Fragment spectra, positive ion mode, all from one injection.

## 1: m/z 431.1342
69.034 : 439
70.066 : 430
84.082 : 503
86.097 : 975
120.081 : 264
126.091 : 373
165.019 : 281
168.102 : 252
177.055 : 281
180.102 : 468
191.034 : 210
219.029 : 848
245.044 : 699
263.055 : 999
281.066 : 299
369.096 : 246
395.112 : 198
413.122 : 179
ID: Fragments with one fitting formula: 120.081 C8H10N+, 86.097 C5H12N+, 84.082 C5H10N+, 70.066 C4H8N+, 69.034 C4H5O+. Possible markers: 120.081 (phenylalanine immonium), 86.097 (leucine or isoleucine immonium), 84.082 (lysine or pipecolate immonium). Retention 179 s.

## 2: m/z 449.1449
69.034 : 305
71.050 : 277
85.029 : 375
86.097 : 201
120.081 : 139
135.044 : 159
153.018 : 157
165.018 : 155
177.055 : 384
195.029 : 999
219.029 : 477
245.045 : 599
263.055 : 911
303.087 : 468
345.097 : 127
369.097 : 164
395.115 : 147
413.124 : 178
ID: Losses from the precursor: 2 H2O to 413.124, 3 H2O to 395.115, C6H10O4 to 303.087. Fragments with one fitting formula: 120.081 C8H10N+, 86.097 C5H12N+, 85.029 C4H5O2+, 71.050 C4H7O+, 69.034 C4H5O+. Possible markers: 86.097 (leucine or isoleucine immonium). Retention 178 s.

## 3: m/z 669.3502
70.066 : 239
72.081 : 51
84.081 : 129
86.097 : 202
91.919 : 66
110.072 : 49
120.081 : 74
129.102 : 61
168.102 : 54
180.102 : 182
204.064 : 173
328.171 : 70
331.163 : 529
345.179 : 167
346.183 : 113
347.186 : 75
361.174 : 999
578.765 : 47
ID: Fragments with one fitting formula: 129.102 C6H13N2O+, 120.081 C8H10N+, 86.097 C5H12N+, 84.081 C5H10N+, 70.066 C4H8N+. Possible markers: 86.097 (leucine or isoleucine immonium), 70.066 (proline immonium). Retention 182 s.

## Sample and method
Organism: Homo sapiens
Instrument: Q Exactive
Treatment: anti-inflammatory diet
Clinical group: rheumatoid arthritis
Time: visit T1
Material: feces
Method: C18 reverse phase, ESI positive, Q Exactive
Extract: methanol-water (1:1)
Study: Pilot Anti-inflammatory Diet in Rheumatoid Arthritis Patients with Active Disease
